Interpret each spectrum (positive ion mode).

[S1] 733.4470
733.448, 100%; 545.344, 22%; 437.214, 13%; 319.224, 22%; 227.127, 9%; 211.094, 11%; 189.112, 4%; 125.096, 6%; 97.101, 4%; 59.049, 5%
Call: Tentative composition C39H66NaO11+. Another ion of the same compound would help confirm this. Confidence 0.52. tR 8.1 min.
Peak assignments: 733.448 = C39H66NaO11+ (precursor); 545.344 = C30H50NaO7+; 437.214 = C21H34NaO8+; 319.224 = C18H32NaO3+; 227.127 = C12H19O4+; 211.094 = C9H16NaO4+; 189.112 = C9H17O4+; 125.096 = C8H13O+; 97.101 = C7H13+; 59.049 = C3H7O+

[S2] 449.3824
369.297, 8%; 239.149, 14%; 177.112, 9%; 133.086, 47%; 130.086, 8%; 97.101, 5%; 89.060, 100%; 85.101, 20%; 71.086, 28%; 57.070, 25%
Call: [M+H]+ of C25H52O6; a weak lead is CCCCCCCCCCCCCCCOCCOCCOCCOCCOCCO or something close to it. Confidence 0.63. tR 8.1 min.
Candidates for C25H52O6 [M+H]+, with the chance of each: CCCCCCCCCCCCCCCOCCOCCOCCOCCOCCO, p=63%; something else, p=37%
Peak assignments: 239.149 = C10H23O6+; 97.101 = C7H13+; 85.101 = C6H13+; 71.086 = C5H11+; 57.070 = C4H9+

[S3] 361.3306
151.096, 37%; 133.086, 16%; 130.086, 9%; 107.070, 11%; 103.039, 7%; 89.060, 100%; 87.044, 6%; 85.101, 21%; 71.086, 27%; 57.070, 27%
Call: [M+H]+ of C21H44O4; a weak lead is 2-[2-(2-pentadecoxyethoxy)ethoxy]ethanol, CCCCCCCCCCCCCCCOCCOCCOCCO or something close to it. Class: Organooxygen compounds. Confidence 0.67. tR 8.1 min.
Candidates for C21H44O4 [M+H]+, with the chance of each: 2-[2-(2-pentadecoxyethoxy)ethoxy]ethanol, CCCCCCCCCCCCCCCOCCOCCOCCO, p=67%; something else, p=33%
Peak assignments: 151.096 = C6H15O4+; 107.070 = C4H11O3+; 103.039 = C4H7O3+; 87.044 = C4H7O2+; 85.101 = C6H13+; 71.086 = C5H11+; 57.070 = C4H9+

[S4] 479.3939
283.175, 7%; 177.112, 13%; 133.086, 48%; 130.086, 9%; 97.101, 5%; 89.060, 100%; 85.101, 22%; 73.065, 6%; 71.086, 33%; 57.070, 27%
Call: [M+H]+ of C26H54O7; a weak lead is 3,6,9,12,15,18-Hexaoxadotriacontan-1-ol, CCCCCCCCCCCCCCOCCOCCOCCOCCOCCOCCO or something close to it. Confidence 0.66. tR 8.1 min.
Candidates for C26H54O7 [M+H]+, with the chance of each: 3,6,9,12,15,18-Hexaoxadotriacontan-1-ol, CCCCCCCCCCCCCCOCCOCCOCCOCCOCCOCCO, p=66%; something else, p=34%
Peak assignments: 283.175 = C12H27O7+; 97.101 = C7H13+; 85.101 = C6H13+; 73.065 = C4H9O+; 71.086 = C5H11+; 57.070 = C4H9+

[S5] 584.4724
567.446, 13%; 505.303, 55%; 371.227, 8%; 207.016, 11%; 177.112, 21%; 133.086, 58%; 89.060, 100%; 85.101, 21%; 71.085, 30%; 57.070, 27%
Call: [M+NH4]+ of C30H62O9; a weak lead is CCCCCCCCCCCCCCOCCOCCOCCOCCOCCOCCOCCOCCO or something close to it. Confidence 0.57. tR 8.1 min.
Candidates for C30H62O9 [M+NH4]+, with the chance of each: CCCCCCCCCCCCCCOCCOCCOCCOCCOCCOCCOCCOCCO, p=57%; something else, p=43%
Peak assignments: 567.446 = C30H63O9+; 371.227 = C16H35O9+; 177.112 = C8H17O4+; 133.086 = C6H13O3+; 89.060 = C4H9O2+; 85.101 = C6H13+; 71.085 = C5H11+; 57.070 = C4H9+

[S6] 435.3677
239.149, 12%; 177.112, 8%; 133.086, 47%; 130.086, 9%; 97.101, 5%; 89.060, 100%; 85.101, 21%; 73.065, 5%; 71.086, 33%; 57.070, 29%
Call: [M+H]+ of C24H50O6; a weak lead is CCCCCCCCCCCCCCOCCOCCOCCOCCOCCO or something close to it. Class: Organooxygen compounds. Confidence 0.54. tR 8.1 min.
Candidates for C24H50O6 [M+H]+, with the chance of each: CCCCCCCCCCCCCCOCCOCCOCCOCCOCCO, p=54%; something else, p=46%
Peak assignments: 239.149 = C10H23O6+; 97.101 = C7H13+; 85.101 = C6H13+; 73.065 = C4H9O+; 71.086 = C5H11+; 57.070 = C4H9+

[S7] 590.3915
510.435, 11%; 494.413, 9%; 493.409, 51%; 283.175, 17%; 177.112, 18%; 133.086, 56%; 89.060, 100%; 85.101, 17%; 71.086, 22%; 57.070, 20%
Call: Tentative composition C27H60NO10S+. Confidence 0.63. tR 8.1 min.
Candidates for C27H56O10S [M+NH4]+, with the chance of each: CCCCCCCCCCCCCCCOCCOCCOCCOCCOCCOCCOS(=O)(=O)O, p=49%; something else, p=51%
Peak assignments: 493.409 = C27H57O7+; 283.175 = C12H27O7+; 177.112 = C8H17O4+; 133.086 = C6H13O3+; 89.060 = C4H9O2+; 85.101 = C6H13+; 71.086 = C5H11+; 57.070 = C4H9+

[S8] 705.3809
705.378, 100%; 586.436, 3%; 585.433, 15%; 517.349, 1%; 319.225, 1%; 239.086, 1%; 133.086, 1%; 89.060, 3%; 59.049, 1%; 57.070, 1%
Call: Low-mass fragments fit 133.086 C6H13O3+, 89.060 C4H9O2+, 59.049 C3H7O+, 57.070 C4H9+. tR 8.1 min.

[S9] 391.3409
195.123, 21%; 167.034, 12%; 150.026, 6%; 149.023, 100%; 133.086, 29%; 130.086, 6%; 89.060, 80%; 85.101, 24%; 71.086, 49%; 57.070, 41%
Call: Likely formula C22H46O5 ([M+H]+, ion C22H47O5+). Confidence 0.97. tR 8.1 min.
Candidates for C22H46O5 [M+H]+, with the chance of each: 2-[2-[2-(2-tetradecoxyethoxy)ethoxy]ethoxy]ethanol, CCCCCCCCCCCCCCOCCOCCOCCOCCO, p=46%; something else, p=54%
Peak assignments: 195.123 = C8H19O5+; 85.101 = C6H13+; 71.086 = C5H11+; 57.070 = C4H9+

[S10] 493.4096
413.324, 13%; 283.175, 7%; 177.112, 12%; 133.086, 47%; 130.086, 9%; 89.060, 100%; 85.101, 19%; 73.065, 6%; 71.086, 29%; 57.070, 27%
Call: [M+H]+ of C27H56O7; a weak lead is CCCCCCCCCCCCCCCOCCOCCOCCOCCOCCOCCO or something close to it. Confidence 0.54. tR 8.1 min.
Candidates for C27H56O7 [M+H]+, with the chance of each: CCCCCCCCCCCCCCCOCCOCCOCCOCCOCCOCCO, p=54%; something else, p=46%
Peak assignments: 283.175 = C12H27O7+; 85.101 = C6H13+; 73.065 = C4H9O+; 71.086 = C5H11+; 57.070 = C4H9+

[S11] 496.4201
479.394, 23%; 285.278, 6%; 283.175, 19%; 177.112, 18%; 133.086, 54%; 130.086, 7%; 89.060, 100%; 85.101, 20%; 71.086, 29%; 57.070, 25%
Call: [M+NH4]+ of C26H54O7; a weak lead is 3,6,9,12,15,18-Hexaoxadotriacontan-1-ol, CCCCCCCCCCCCCCOCCOCCOCCOCCOCCOCCO or something close to it. Confidence 0.57. tR 8.1 min.
Candidates for C26H54O7 [M+NH4]+, with the chance of each: 3,6,9,12,15,18-Hexaoxadotriacontan-1-ol, CCCCCCCCCCCCCCOCCOCCOCCOCCOCCOCCO, p=57%; something else, p=43%
Peak assignments: 479.394 = C26H55O7+; 283.175 = C12H27O7+; 85.101 = C6H13+; 71.086 = C5H11+; 57.070 = C4H9+

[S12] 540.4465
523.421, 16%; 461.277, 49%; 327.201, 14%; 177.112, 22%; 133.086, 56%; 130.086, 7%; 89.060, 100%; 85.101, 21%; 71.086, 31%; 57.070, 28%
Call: [M+NH4]+ of C28H58O8; a weak lead is CCCCCCCCCCCCCCOCCOCCOCCOCCOCCOCCOCCO or something close to it. Class: Organooxygen compounds. This scan alone may not settle the call. Confidence 0.51. tR 8.1 min.
Candidates for C28H58O8 [M+NH4]+, with the chance of each: CCCCCCCCCCCCCCOCCOCCOCCOCCOCCOCCOCCO, p=36%; something else, p=64%
Peak assignments: 523.421 = C28H59O8+; 327.201 = C14H31O8+; 85.101 = C6H13+; 71.086 = C5H11+; 57.070 = C4H9+

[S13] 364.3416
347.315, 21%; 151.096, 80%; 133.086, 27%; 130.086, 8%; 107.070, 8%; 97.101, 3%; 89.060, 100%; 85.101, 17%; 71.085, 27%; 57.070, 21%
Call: [M+NH4]+ of C20H42O4; a weak lead is 2-[2-(2-tetradecoxyethoxy)ethoxy]ethanol, CCCCCCCCCCCCCCOCCOCCOCCO or something close to it. Confidence 0.60. tR 8.1 min.
Candidates for C20H42O4 [M+NH4]+, with the chance of each: 2-[2-(2-tetradecoxyethoxy)ethoxy]ethanol, CCCCCCCCCCCCCCOCCOCCOCCO, p=60%; something else, p=40%
Peak assignments: 347.315 = C20H43O4+; 151.096 = C6H15O4+; 107.070 = C4H11O3+; 85.101 = C6H13+; 71.085 = C5H11+; 57.070 = C4H9+

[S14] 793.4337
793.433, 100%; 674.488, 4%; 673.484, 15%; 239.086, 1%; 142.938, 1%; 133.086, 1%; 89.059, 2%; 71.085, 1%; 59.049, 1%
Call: Low-mass fragments fit 133.086 C6H13O3+, 59.049 C3H7O+. tR 8.2 min.

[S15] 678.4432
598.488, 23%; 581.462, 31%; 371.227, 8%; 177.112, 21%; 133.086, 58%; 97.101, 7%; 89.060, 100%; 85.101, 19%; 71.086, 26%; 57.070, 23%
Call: Likely formula C31H64O12S ([M+NH4]+, ion C31H68NO12S+). Confidence 0.76. tR 8.2 min.
Candidates for C31H64O12S [M+NH4]+, with the chance of each: CCCCCCCCCCCCCCCOCCOCCOCCOCCOCCOCCOCCOCCOS(=O)(=O)O (in silico), p=17%; something else, p=83%
Peak assignments: 581.462 = C31H65O9+; 371.227 = C16H35O9+; 177.112 = C8H17O4+; 133.086 = C6H13O3+; 97.101 = C7H13+; 89.060 = C4H9O2+; 85.101 = C6H13+; 71.086 = C5H11+; 57.070 = C4H9+

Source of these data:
Source given for the study: built environment
Instrument: Q Exactive
Study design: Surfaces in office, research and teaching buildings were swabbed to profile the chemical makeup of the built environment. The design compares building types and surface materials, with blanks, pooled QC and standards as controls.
Surface location: floor_addIfOfficeOrLab
Material: vinyl surface swab
Method: C18 positive ESI Q Exactive Plus
Extract: 50% ethanol
Setting: office building
Project: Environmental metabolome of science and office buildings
